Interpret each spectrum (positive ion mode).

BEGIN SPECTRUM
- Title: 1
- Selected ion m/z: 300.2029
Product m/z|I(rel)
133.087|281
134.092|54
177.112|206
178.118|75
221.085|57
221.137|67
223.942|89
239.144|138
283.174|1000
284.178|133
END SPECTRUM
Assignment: [M+NH4]+ of C12H26O7, probably Hexaethylene glycol, OCCOCCOCCOCCOCCOCCO. This scan alone may not settle the call. RT = 1.2 min.
Peaks:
221.137 C10H21O5+ from *CCOCCOCCOCCOCCO
283.174 C12H27O7+
Chance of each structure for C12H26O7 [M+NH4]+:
Hexaethylene glycol, OCCOCCOCCOCCOCCOCCO: 0.71
something else: 0.29

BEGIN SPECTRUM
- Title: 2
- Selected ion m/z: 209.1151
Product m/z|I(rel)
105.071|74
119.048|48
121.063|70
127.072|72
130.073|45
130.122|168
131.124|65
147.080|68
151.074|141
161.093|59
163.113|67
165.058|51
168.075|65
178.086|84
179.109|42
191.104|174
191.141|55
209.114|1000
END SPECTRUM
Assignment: Best ion formula, uncertain: C10H18NaO3+. This scan alone may not settle the call. RT = 2.7 min

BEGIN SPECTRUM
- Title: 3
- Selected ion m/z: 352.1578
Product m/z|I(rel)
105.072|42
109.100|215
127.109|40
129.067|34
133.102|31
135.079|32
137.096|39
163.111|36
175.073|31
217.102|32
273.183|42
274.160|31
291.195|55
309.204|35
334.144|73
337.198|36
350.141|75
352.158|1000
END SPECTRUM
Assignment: Fragments with one fitting formula: 109.100 C8H13+. RT = 2.8 min

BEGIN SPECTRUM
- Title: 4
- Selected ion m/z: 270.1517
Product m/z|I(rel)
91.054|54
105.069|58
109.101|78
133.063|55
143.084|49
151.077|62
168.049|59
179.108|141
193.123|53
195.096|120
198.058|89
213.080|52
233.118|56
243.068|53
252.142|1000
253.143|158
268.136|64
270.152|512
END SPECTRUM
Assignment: Fragments with one fitting formula: 109.101 C8H13+, 91.054 C7H7+. Candidate ion formulas, none certain: C14H24NO2S+, score 0.33. RT = 2.8 min

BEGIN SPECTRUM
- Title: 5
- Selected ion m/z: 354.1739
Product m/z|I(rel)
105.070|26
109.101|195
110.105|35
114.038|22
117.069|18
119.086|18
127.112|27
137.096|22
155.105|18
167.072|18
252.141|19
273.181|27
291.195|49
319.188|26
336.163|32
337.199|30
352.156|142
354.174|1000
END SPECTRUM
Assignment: Best ion formula, uncertain: C18H28NO4S+. RT = 2.7 min.
Peaks:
105.070 C8H9+
109.101 C8H13+
114.038 C5H8NS+
117.069 C9H9+
119.086 C9H11+
127.112 C8H15O+
137.096 C9H13O+
252.141 C14H22NOS+
291.195 C18H27O3+
336.163 C18H26NO3S+
354.174 precursor

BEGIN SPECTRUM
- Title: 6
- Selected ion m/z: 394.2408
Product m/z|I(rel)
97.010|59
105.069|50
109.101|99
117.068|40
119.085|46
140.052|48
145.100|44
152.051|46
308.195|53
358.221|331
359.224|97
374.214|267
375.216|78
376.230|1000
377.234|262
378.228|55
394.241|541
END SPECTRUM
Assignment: Losses from the precursor: H2O to 376.230, 2 H2O to 358.221. Fragments with one fitting formula: 109.101 C8H13+. RT = 2.9 min

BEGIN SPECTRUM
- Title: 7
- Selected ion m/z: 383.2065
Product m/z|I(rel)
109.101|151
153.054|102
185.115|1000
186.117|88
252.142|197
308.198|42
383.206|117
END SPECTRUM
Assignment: Best ion formula, uncertain: C20H31O7+. This scan alone may not settle the call. Much of the strong signal is not assigned to this ion. RT = 2.8 min

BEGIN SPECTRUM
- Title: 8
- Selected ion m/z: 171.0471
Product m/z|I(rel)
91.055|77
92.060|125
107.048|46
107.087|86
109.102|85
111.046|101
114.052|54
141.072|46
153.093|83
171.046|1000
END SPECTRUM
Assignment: Best ion formula, uncertain: C8H11O2S+. The call may need more than this one scan. RT = 2.9 min

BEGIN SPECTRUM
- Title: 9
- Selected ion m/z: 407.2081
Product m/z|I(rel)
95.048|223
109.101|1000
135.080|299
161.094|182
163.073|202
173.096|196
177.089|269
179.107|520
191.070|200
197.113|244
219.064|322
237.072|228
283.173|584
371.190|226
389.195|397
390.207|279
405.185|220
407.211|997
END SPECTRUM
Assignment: Losses from the precursor: H2O to 389.195. Fragments with one fitting formula: 109.101 C8H13+. RT = 2.8 min

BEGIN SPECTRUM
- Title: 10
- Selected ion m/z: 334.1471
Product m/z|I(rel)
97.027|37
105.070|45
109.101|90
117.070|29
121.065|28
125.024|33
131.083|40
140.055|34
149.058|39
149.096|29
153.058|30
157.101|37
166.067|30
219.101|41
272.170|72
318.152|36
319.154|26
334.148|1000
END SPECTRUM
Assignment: C18H24NO3S+; most likely C18H23NO3S as [M+H]+. No structure assigned. This scan alone may not settle the call. RT = 2.9 min.
Peaks:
105.070 C8H9+
109.101 C8H13+
117.070 C9H9+
121.065 C8H9O+
125.024 C6H5O3+
149.096 C10H13O+
153.058 C5H13O3S+
157.101 C12H13+
219.101 C13H15O3+
334.148 precursor

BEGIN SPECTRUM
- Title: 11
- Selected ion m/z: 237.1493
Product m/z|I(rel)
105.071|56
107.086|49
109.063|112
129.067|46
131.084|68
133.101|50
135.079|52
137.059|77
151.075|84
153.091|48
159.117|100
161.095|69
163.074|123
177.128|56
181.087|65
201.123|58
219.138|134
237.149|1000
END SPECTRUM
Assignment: Ion formula C14H21O3+; adduct and structure open. This scan alone may not settle the call. RT = 3.0 min

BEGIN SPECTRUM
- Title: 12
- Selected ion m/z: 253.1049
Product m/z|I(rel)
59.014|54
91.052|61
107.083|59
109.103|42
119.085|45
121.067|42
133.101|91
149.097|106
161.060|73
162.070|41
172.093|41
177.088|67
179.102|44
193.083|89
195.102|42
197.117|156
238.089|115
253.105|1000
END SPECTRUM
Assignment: Best ion formula, uncertain: C11H18NaO5+. RT = 2.7 min.
Peaks:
119.085 C9H11+
149.097 C10H13O+
161.060 C10H9O2+
177.088 C9H14NaO2+
193.083 C9H14NaO3+
195.102 C11H15O3+
253.105 precursor
Chance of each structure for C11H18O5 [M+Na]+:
diethyl 3-oxoheptanedioate, CCOC(=O)CCCC(=O)CC(=O)OCC: 0.10
3-acetyloxy-4-ethyl-5-hydroxycyclohexane-1-carboxylic acid, CCC1C(O)CC(C(=O)O)CC1OC(C)=O: 0.06
something else: 0.84

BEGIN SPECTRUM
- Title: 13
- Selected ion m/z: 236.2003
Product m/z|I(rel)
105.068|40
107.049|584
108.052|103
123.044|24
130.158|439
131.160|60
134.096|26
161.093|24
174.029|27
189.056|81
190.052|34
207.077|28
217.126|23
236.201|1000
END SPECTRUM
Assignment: Best ion formula, uncertain: C15H26NO+. The call may need more than this one scan. RT = 2.9 min.
Peaks:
107.049 C7H7O+
130.158 C8H20N+
134.096 C9H12N+
236.201 precursor
Chance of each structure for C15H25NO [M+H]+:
2-[(dibutylamino)methyl]phenol, CCCCN(CCCC)Cc1ccccc1O: 0.13
2-[(octylamino)methyl]phenol, CCCCCCCCNCc1ccccc1O: 0.05
4-[(octylamino)methyl]phenol, CCCCCCCCNCc1ccc(O)cc1: 0.03
2-[[bis(2-methylpropyl)amino]methyl]phenol, CC(C)CN(Cc1ccccc1O)CC(C)C: 0.03
something else: 0.76

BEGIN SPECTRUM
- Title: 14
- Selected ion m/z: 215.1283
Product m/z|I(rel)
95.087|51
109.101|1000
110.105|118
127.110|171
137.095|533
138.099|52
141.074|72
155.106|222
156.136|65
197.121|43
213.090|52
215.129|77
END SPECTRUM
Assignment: Best ion formula, uncertain: C11H19O4+. Another ion of the same compound would help confirm this. RT = 3.0 min.
Peaks:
95.087 C7H11+
109.101 C8H13+
137.095 C9H13O+
155.106 C9H15O2+
215.129 precursor

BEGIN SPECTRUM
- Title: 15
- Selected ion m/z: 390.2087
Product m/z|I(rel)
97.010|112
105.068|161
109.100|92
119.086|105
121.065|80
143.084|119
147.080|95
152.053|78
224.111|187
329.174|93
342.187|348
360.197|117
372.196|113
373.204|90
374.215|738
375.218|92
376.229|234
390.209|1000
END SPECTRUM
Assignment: Losses from the precursor: H2O to 372.196, CH2O to 360.197. Fragments with one fitting formula: 119.086 C9H11+. RT = 3.0 min

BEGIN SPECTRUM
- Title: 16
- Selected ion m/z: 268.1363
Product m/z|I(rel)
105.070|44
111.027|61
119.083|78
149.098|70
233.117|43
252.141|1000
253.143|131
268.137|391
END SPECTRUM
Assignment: Best ion formula, uncertain: C14H22NO2S+. This scan alone may not settle the call. RT = 2.8 min

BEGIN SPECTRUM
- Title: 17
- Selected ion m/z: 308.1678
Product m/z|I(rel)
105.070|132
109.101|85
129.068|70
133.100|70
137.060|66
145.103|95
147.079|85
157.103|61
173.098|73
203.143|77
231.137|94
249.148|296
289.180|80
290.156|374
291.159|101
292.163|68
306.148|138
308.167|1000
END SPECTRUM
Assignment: Losses from the precursor: H2O to 290.156. Fragments with one fitting formula: 109.101 C8H13+, 105.070 C8H9+. RT = 2.9 min

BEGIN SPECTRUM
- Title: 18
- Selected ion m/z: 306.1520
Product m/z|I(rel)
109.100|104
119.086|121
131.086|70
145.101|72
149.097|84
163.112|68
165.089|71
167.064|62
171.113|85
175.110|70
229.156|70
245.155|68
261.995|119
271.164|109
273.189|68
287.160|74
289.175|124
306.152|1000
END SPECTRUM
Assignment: Best ion formula, uncertain: C17H24NO2S+. This scan alone may not settle the call. RT = 3.0 min

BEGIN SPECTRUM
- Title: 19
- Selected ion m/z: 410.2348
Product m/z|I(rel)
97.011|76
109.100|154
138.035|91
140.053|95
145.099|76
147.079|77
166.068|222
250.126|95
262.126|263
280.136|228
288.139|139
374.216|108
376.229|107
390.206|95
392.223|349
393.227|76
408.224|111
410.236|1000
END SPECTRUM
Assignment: Best ion formula, uncertain: C22H36NO4S+. This scan alone may not settle the call. RT = 3.0 min.
Peaks:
97.011 C5H5S+
109.100 C8H13+
140.053 C7H10NS+
166.068 C9H12NS+
250.126 C14H20NOS+
262.126 C15H20NOS+
280.136 C15H22NO2S+
374.216 C22H32NO2S+
392.223 C22H34NO3S+
410.236 precursor

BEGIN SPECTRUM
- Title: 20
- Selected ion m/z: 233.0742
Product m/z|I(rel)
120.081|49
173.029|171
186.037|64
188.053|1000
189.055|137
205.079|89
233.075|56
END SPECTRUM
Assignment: Tentatively N-[2-phenyl-1-(1,3-thiazol-2-yl)ethyl]formamide, O=CNC(Cc1ccccc1)c1nccs1 (C12H12N2OS, [M+H]+). Likely class: Benzene and substituted derivatives. RT = 2.9 min.
Peaks:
120.081 C8H10N+
173.029 C10H7NS+•
186.037 C11H8NS+
188.053 C11H10NS+
205.079 C11H13N2S+
233.075 precursor
Chance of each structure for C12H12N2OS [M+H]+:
N-[2-phenyl-1-(1,3-thiazol-2-yl)ethyl]formamide, O=CNC(Cc1ccccc1)c1nccs1: 0.64
something else: 0.36

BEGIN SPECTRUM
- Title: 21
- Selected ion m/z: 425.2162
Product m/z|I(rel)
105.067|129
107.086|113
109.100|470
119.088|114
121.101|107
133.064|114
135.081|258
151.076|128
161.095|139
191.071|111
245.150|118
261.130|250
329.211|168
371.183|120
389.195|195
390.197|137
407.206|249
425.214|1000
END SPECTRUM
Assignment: Best ion formula, uncertain: C22H33O8+. This scan alone may not settle the call. RT = 2.9 min.
Peaks:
107.086 C8H11+
109.100 C8H13+
121.101 C9H13+
133.064 C9H9O+
135.081 C9H11O+
151.076 C9H11O2+
161.095 C11H13O+
191.071 C11H11O3+
329.211 C21H29O3+
371.183 C22H27O5+
389.195 C22H29O6+
407.206 C22H31O7+
425.214 precursor

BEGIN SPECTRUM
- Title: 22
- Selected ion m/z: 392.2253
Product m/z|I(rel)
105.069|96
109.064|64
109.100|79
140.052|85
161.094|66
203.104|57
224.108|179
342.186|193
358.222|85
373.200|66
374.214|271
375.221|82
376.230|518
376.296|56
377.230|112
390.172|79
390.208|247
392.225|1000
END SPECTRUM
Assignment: Best ion formula, uncertain: C22H34NO3S+. RT = 3.0 min

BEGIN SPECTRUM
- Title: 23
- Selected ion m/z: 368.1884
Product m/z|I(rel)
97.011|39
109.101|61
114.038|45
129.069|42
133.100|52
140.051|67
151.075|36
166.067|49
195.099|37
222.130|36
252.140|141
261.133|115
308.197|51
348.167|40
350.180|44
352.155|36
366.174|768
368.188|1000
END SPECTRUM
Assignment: Best ion formula, uncertain: C19H30NO4S+. Another ion of the same compound would help confirm this. RT = 2.9 min

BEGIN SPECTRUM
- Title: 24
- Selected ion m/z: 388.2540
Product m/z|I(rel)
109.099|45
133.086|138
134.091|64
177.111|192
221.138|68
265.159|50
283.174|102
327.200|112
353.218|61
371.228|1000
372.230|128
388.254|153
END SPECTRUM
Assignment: [M+NH4]+ of C16H34O9, probably Octaethylene glycol, OCCOCCOCCOCCOCCOCCOCCOCCO. RT = 2.6 min.
Peaks:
177.111 C8H17O4+ from *CCOCCOCCOCCO
283.174 C12H27O7+ from *OCCOCCOCCOCCOCCOCCO
327.200 C14H31O8+ from *OCCOCCOCCOCCOCCOCCOCCO
353.218 C16H33O8+
371.228 C16H35O9+
388.254 precursor
Chance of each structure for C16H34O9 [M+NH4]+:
Octaethylene glycol, OCCOCCOCCOCCOCCOCCOCCOCCO: 0.87
something else: 0.13

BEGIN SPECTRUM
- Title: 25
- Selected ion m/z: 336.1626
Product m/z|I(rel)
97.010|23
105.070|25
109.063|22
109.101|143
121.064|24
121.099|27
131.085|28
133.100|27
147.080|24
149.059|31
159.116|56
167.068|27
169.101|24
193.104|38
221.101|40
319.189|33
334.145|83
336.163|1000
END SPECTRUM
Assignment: Best ion formula, uncertain: C18H26NO3S+. RT = 2.9 min.
Peaks:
97.010 C5H5S+
105.070 C8H9+
109.101 C8H13+
121.064 C8H9O+
131.085 C10H11+
147.080 C10H11O+
149.059 C9H9O2+
159.116 C12H15+
169.101 C13H13+
193.104 C12H17S+
336.163 precursor

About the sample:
Species: Cyanobacteria
MS platform: maXis
Study design: A library of fractions from cyanobacterial collections was profiled by LC-MS/MS for natural product discovery on plates 32, 33 and 34. Runs are fractions of different collections plus solvent blanks; no experimental groups are compared.
Title: Cyanobacteria Plate 32 33 34
Accession: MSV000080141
